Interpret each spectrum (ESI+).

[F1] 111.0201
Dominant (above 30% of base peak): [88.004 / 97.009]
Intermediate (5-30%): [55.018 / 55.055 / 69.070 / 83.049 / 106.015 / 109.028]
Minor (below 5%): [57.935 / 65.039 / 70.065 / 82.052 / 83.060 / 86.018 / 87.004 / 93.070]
Fragments with one fitting formula: 55.018 C3H3O+. Formula: undetermined. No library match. Retention time: 782 s.

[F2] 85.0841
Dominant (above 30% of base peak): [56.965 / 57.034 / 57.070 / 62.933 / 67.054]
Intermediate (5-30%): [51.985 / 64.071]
The ion is C5H10N+. What was isolated is the M+1 isotope of that ion. Retention time: 786 s.

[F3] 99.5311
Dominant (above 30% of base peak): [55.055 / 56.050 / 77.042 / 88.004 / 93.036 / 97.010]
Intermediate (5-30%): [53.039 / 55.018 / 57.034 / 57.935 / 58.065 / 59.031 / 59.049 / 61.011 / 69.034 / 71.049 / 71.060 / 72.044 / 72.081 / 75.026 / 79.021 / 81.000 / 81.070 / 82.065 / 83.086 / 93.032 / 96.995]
Formula: undetermined. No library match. Retention time: 787 s.

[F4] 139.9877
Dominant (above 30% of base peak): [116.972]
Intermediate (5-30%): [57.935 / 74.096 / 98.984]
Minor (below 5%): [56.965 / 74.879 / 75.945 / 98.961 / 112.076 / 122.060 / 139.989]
Likely inorganic or metal-containing ion. Retention time: 788 s.

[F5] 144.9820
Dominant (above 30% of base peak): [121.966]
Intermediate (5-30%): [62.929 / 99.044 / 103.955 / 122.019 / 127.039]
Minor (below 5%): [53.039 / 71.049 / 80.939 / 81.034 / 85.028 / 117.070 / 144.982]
Likely inorganic or metal-containing ion. A better scan would help confirm this. Retention time: 788 s.

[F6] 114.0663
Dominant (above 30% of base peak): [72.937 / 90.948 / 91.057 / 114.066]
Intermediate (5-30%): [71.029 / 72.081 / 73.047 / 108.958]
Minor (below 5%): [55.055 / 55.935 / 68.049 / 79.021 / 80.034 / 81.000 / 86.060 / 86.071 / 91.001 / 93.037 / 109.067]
Tentative composition C4H8N3O+. The call may need more than this one scan. Much of the strong signal is not assigned to this ion. Retention time: 788 s.

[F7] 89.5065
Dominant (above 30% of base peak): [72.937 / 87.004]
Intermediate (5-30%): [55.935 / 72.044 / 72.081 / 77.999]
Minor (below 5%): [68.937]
Formula: undetermined. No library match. Retention time: 790 s.

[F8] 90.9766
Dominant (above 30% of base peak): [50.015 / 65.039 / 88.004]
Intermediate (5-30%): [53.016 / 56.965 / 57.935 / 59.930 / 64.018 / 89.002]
Formula: undetermined. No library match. Retention time: 792 s.

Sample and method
Source: Homo sapiens
Run details: method: LC-MS/MS positive, data-dependent MS2 setting IE0; material: cord serum
Study: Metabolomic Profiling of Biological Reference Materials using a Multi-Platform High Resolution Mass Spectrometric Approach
